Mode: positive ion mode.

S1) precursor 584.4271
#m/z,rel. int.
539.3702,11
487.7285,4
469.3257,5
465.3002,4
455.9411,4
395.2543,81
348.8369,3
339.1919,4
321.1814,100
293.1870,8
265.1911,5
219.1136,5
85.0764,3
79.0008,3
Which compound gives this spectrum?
Mass differences fit C2H7N to 539.3702. Tentative formulas, best first: C31H58N3O7+ (score 0.08, explains 79%). Retention time: 12.4 min.

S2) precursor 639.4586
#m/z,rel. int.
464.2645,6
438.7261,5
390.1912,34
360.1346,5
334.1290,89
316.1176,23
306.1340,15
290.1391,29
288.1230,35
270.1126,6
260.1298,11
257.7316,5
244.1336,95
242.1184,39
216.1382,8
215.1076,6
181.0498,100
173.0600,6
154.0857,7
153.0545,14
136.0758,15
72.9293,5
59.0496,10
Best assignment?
By mass alone: 136.0758 C8H10NO+, 59.0496 C3H7O+. Retention time: 12.8 min.

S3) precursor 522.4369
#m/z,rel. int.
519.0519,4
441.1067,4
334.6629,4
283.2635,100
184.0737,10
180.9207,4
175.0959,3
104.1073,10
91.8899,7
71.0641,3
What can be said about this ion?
[M+NH4]+ of C28H56O7; probably CCCCCCCCCCCCCCCC(=O)OCCOCCOCCOCCOCCOCC or a near isomer. Likely class: Fatty Acyls. (p = 0.73). Retention time: 13.0 min.
Peaks: 184.0737 = C9H12O4+•; 283.2635 = C18H35O2+
Possible structures for C28H56O7 [M+NH4]+ (probability): CCCCCCCCCCCCCCCC(=O)OCCOCCOCCOCCOCCOCC 73%; not listed 27%

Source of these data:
Source given for the study: 818|Bacteroides thetaiotaomicron
Acquired on: Q Exactive
Treatment: Mayonnaise extract
Time: 0 h
Extract: C18 SPE, methanol-water (1:1)
Method: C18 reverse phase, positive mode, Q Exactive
Medium: PSB
Project: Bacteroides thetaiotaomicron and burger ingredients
Tags: anaerobic bacteria, human gut microbiome, food ingredients, burger
Repository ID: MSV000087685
